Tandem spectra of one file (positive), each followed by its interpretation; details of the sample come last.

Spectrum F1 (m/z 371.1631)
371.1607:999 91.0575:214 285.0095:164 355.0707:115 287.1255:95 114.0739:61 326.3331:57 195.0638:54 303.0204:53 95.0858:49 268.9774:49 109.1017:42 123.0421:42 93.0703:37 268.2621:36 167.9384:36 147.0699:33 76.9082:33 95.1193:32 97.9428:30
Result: Formula: undetermined. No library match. Observed at 630 s.

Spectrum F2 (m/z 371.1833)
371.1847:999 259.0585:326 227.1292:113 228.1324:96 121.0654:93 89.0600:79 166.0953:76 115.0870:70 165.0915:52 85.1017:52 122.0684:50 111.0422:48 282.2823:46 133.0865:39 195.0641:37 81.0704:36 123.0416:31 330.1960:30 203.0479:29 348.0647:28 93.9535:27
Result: Best ion formula, uncertain: C20H28NaO5+. Estimated probability 0.59. Observed at 646 s.
Peak assignments: 81.0704: C6H9+ | 85.1017: C6H13+ | 111.0422: C4H8NaO2+ | 121.0654: C8H9O+ | 123.0416: C5H8NaO2+ | 165.0915: C10H13O2+ | 195.0641: C8H12NaO4+ | 227.1292: C12H19O4+ | 259.0585: C12H12NaO5+ | 371.1847: C20H28NaO5+ precursor

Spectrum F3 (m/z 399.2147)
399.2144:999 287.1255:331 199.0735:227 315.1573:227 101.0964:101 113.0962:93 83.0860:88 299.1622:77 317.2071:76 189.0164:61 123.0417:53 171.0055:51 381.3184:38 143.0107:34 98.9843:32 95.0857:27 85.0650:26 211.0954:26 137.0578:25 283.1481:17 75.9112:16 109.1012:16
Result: Best ion formula, uncertain: C22H32NaO5+. This ion alone may not settle the call. Estimated probability 0.57. Observed at 651 s.
Peak assignments: 83.0860: C6H11+ | 85.0650: C5H9O+ | 95.0857: C7H11+ | 101.0964: C6H13O+ | 109.1012: C8H13+ | 113.0962: C7H13O+ | 123.0417: C5H8NaO2+ | 137.0578: C6H10NaO2+ | 143.0107: C7H4NaO2+ | 189.0164: C8H6NaO4+ | 199.0735: C11H12NaO2+ | 211.0954: C9H16NaO4+ | 287.1255: C15H20NaO4+ | 299.1622: C17H24NaO3+ | 315.1573: C17H24NaO4+ (C5H8O lost) | 399.2144: C22H32NaO5+ precursor

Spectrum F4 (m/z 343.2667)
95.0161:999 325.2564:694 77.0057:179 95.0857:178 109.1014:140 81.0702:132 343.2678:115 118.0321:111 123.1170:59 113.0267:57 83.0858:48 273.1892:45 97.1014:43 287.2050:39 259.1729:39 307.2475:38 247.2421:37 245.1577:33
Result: Likely formula C20H38O2S ([M+H]+, ion C20H39O2S+). Estimated probability 0.76. Observed at 586 s.
Peak assignments: 77.0057: C2H5OS+ | 81.0702: C6H9+ | 83.0858: C6H11+ | 95.0161: C2H7O2S+ | 95.0857: C7H11+ | 97.1014: C7H13+ | 109.1014: C8H13+ | 123.1170: C9H15+ | 273.1892: C15H29O2S+ (C5H10 lost) | 325.2564: C20H37OS+ (H2O lost) | 343.2678: C20H39O2S+ precursor
Possible structures for C20H38O2S [M+H]+ (probability): 0.18 CCCCCC=CCC=CCCCCCCCCS(=O)CCO (in silico) | 0.82 none of these

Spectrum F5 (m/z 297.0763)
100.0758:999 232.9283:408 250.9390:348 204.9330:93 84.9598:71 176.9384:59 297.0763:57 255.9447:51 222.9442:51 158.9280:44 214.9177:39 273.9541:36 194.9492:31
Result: Likely formula C10H20N2O2S3 ([M+H]+, ion C10H21N2O2S3+). This ion alone may not settle the call. Estimated probability 0.75. Observed at 561 s.
Peak assignments: 100.0758: C5H10NO+ | 297.0763: C10H21N2O2S3+ precursor

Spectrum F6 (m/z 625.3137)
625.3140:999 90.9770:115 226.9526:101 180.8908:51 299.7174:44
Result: Composition C34H50KO8+; not identified further. This ion alone may not settle the call. Observed at 641 s.

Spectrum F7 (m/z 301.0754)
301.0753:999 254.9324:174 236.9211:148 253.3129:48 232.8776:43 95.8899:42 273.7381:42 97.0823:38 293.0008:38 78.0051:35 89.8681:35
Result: Composition C18H15NaOP+; not identified further. This ion alone may not settle the call. Observed at 508 s.

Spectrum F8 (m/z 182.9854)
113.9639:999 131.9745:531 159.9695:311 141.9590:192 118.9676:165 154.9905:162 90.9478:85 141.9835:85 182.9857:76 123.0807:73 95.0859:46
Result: Likely inorganic or metal-containing ion. This scan alone may not settle the call. Estimated probability 0.78. Observed at 649 s.

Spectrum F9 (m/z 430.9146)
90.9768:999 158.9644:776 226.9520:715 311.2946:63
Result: Probably not a sample metabolite as such: salt cluster ion, C6H6O12Na7+. Estimated probability 0.84. Observed at 640 s.

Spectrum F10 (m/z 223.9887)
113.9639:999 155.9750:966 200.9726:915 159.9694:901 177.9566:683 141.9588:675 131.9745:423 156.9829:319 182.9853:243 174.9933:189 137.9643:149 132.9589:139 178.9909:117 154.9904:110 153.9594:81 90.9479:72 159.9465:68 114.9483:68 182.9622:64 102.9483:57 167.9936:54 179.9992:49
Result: Likely inorganic or metal-containing ion. Estimated probability 0.80. Observed at 645 s.

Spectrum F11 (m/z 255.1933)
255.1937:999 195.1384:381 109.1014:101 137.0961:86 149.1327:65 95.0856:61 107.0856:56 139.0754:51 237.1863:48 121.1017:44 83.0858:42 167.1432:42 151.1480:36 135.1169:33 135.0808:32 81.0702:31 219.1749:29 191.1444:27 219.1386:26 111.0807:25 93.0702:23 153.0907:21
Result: Formula: undetermined. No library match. Observed at 601 s.

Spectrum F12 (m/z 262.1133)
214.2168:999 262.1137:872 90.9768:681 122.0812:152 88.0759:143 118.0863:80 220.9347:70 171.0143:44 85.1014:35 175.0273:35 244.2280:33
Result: Formula: undetermined. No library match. Observed at 455 s.

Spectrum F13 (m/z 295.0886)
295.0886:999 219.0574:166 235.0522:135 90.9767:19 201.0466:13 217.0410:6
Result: Likely O=P(Oc1ccccc1)(c1ccccc1)c1ccccc1 (C18H15O2P, [M+H]+). Class: Benzene and substituted derivatives. Estimated probability 0.72. Observed at 449 s.
Peak assignments: 219.0574: C12H12O2P+ (C6H4 lost) | 295.0886: C18H16O2P+ precursor
Possible structures for C18H15O2P [M+H]+ (probability): 0.72 O=P(Oc1ccccc1)(c1ccccc1)c1ccccc1 | 0.28 none of these

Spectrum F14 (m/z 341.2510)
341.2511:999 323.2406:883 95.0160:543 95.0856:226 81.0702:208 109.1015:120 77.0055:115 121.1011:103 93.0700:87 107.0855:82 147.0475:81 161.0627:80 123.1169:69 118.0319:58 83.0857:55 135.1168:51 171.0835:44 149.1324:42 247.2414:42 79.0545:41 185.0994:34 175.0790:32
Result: Neutral losses: H2O to 323.2406. Ranked ion formulas (unconfirmed): C20H37O2S+, score 0.63. Under C20H37O2S+: fragments: 323.2406 C20H35OS+, 171.0835 C9H15OS+, 161.0627 C7H13O2S+, 149.1324 C11H17+, 147.0475 C6H11O2S+, 135.1168 C10H15+, 123.1169 C9H15+, 121.1011 C9H13+, 109.1015 C8H13+, 107.0855 C8H11+, 95.0856 C7H11+, 95.0160 C2H7O2S+, 93.0700 C7H9+, 83.0857 C6H11+, 81.0702 C6H9+, 79.0545 C6H7+, 77.0055 C2H5OS+. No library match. Observed at 601 s.

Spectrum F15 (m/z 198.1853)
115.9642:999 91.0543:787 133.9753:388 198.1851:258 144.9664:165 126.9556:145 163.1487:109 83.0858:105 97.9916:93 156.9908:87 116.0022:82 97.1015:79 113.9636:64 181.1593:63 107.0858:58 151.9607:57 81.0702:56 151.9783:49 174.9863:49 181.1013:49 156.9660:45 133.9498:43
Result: Best ion formula, uncertain: C12H24NO+. This scan alone may not settle the call. Much of the strong signal is not assigned to this ion. Observed at 445 s.

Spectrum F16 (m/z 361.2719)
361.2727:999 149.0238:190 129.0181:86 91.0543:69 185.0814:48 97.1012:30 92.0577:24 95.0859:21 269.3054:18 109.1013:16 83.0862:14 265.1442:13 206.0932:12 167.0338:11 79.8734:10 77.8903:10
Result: Composition C21H38NaO3+; not identified further. This ion alone may not settle the call. Observed at 647 s.

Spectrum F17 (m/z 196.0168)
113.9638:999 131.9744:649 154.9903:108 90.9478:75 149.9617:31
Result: Likely inorganic or metal-containing ion. Estimated probability 0.80. Observed at 507 s.

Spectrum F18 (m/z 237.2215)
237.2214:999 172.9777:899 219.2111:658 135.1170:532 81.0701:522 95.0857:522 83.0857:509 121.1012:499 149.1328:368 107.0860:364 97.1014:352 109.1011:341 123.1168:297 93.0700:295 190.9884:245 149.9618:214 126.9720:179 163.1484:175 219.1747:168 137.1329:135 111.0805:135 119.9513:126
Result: Composition C16H29O+; not identified further. Estimated probability 1.00. Observed at 610 s.
Peak assignments: 81.0701: C6H9+ | 83.0857: C6H11+ | 93.0700: C7H9+ | 95.0857: C7H11+ | 97.1014: C7H13+ | 107.0860: C8H11+ | 109.1011: C8H13+ | 111.0805: C7H11O+ | 121.1012: C9H13+ | 123.1168: C9H15+ | 135.1170: C10H15+ | 137.1329: C10H17+ | 149.1328: C11H17+ (C5H12O lost) | 163.1484: C12H19+ (C4H10O lost) | 219.2111: C16H27+ (H2O lost) | 237.2214: C16H29O+ precursor

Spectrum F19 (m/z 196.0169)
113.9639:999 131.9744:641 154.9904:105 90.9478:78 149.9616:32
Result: Likely inorganic or metal-containing ion. Estimated probability 0.80. Observed at 442 s.

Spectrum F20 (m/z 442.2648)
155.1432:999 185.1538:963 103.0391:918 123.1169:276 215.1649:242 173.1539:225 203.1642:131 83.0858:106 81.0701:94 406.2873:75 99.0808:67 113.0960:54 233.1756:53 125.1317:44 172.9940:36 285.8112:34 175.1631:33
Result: Likely formula C19H36O10 ([M+NH4]+, ion C19H40NO10+). Estimated probability 0.86. Observed at 626 s.
Peak assignments: 81.0701: C6H9+ | 83.0858: C6H11+ | 99.0808: C6H11O+ | 103.0391: C4H7O3+ | 113.0960: C7H13O+ | 123.1169: C9H15+ | 155.1432: C10H19O+ | 173.1539: C10H21O2+ | 185.1538: C11H21O2+ | 203.1642: C11H23O3+ | 215.1649: C12H23O3+ | 233.1756: C12H25O4+

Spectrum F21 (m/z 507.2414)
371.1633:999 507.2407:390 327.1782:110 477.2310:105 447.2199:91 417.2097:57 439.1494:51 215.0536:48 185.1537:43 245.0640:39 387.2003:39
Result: Neutral losses: CH2O to 477.2310, C6H12O6 to 327.1782. Formula: undetermined. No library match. Observed at 628 s.

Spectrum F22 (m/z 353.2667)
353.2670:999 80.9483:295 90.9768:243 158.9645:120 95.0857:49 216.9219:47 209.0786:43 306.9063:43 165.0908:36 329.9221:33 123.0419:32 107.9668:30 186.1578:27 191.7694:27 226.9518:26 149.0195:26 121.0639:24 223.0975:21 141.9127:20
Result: Best ion formula, uncertain: C19H38NaO4+. This scan alone may not settle the call. Observed at 643 s.

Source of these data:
Source given for the study: environmental samples
Mass spectrometer: Q Exactive
Preparation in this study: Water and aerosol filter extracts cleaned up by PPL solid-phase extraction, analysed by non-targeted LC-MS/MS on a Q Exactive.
Sample: material: aerosol filter extract
Dataset: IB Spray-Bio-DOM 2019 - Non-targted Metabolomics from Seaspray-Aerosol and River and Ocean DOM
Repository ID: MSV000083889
